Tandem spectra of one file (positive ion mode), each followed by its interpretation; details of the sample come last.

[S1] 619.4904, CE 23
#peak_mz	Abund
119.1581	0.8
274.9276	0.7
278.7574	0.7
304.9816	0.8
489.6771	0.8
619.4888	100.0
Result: Ion formula C36H68NaO6+; adduct and structure open. Another ion of the same compound would help confirm this. Eluted at 17.9 min.

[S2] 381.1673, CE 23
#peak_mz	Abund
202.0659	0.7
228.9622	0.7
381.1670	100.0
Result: Tentative composition C21H26NaO5+. Another ion of the same compound would help confirm this. Eluted at 17.9 min.

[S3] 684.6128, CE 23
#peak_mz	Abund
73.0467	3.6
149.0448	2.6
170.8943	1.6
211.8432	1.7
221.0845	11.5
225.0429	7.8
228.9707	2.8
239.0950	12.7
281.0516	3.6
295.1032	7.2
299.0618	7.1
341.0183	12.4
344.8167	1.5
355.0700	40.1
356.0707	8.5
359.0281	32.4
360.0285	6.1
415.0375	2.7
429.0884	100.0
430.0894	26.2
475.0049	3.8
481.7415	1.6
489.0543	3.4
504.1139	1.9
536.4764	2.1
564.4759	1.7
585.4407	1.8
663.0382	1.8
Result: Reads as siloxane background ion. The spectrum may be mixed. Eluted at 17.9 min.

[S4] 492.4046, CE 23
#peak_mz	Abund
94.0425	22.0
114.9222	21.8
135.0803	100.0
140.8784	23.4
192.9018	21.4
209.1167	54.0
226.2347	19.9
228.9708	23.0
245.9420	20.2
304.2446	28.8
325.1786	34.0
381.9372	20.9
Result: Fragments: 209.1167 C12H17O3+, 135.0803 C9H11O+. Tentative composition C30H54NO4+. Much of the strong signal is not assigned to this ion. Eluted at 17.9 min.

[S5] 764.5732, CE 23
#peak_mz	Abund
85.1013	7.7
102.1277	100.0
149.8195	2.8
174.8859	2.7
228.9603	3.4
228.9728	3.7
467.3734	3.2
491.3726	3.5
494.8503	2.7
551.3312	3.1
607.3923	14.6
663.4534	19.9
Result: Unassigned. Eluted at 18.0 min.

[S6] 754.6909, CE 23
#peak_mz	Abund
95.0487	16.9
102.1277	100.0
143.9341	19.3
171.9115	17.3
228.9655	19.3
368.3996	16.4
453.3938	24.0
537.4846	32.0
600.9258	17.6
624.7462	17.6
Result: Peaks explained: 453.3938 C28H53O4+, 95.0487 C6H7O+. Tentative composition C46H92NO6+. Class: Glycerolipids. Eluted at 18.0 min.

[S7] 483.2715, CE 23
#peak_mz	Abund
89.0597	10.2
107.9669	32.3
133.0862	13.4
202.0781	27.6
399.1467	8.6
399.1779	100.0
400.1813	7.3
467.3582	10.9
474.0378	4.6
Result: Unassigned. Eluted at 18.0 min.

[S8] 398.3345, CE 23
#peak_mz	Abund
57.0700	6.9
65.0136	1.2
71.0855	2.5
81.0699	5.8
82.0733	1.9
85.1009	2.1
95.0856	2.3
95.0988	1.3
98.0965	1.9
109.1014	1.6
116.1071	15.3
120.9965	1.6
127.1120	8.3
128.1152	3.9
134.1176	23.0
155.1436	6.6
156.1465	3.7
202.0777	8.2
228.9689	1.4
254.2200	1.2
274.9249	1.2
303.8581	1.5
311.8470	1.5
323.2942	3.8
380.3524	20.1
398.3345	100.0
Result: Ion formula C24H45O4+; adduct and structure open. The selected precursor is its M+1 isotope peak. The spectrum may be mixed. Eluted at 18.0 min.

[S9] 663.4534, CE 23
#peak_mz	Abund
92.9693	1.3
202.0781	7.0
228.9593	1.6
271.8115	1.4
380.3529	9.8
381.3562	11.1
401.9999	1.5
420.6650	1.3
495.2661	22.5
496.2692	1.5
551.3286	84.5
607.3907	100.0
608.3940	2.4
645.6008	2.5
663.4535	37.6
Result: Neutral losses: C4H8 to 607.3907. Likely Tris(2,4-di-tert-butylphenyl)phosphate, CC(C)(C)c1ccc(OP(=O)(Oc2ccc(C(C)(C)C)cc2C(C)(C)C)Oc2ccc(C(C)(C)C)cc2C(C)(C)C)c(C(C)(C)C)c1 (C42H63O4P, [M+H]+). Class: Organic phosphoric acids and derivatives. Eluted at 18.0 min.
Ranked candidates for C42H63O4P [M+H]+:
78% Tris(2,4-di-tert-butylphenyl)phosphate, CC(C)(C)c1ccc(OP(=O)(Oc2ccc(C(C)(C)C)cc2C(C)(C)C)Oc2ccc(C(C)(C)C)cc2C(C)(C)C)c(C(C)(C)C)c1
22% not listed

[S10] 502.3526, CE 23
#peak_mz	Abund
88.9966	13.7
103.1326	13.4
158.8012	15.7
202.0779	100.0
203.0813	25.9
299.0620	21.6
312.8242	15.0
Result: Reads as siloxane background ion. A better scan would help confirm this. Eluted at 18.0 min.

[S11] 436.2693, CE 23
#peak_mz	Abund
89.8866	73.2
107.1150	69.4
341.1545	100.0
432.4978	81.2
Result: Tentative composition C24H38NO6+. A better scan would help confirm this. Much of the strong signal is not assigned to this ion. Eluted at 18.0 min.

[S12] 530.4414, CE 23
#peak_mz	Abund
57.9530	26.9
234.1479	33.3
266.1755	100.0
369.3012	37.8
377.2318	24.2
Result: Ion formula C30H60NO6+; adduct and structure open. A better scan would help confirm this. Eluted at 18.0 min.

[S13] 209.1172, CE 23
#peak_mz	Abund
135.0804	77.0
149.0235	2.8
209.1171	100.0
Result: Ion C12H17O3+, likely [M+H]+ of C12H16O3; structure open. Eluted at 18.1 min.

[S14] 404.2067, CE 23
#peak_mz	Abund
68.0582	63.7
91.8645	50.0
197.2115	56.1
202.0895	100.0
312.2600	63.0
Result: Tentative composition C22H30NO6+. A better scan would help confirm this. Much of the strong signal is not assigned to this ion. Eluted at 18.1 min.

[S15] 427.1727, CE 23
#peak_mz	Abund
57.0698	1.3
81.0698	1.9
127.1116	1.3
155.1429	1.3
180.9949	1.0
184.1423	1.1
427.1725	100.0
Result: Tentative composition C22H28NaO7+. Another ion of the same compound would help confirm this. Eluted at 18.1 min.

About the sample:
Sample origin: Homo sapiens
Acquired on: Thermo Orbitrap Exploris 240
This injection: material: cultured fibroblast cells; strain: HFF-hTERT fibroblasts; time: 72 hours post infection; treatment: HCMV infection (TB40/E-GFP)
Study: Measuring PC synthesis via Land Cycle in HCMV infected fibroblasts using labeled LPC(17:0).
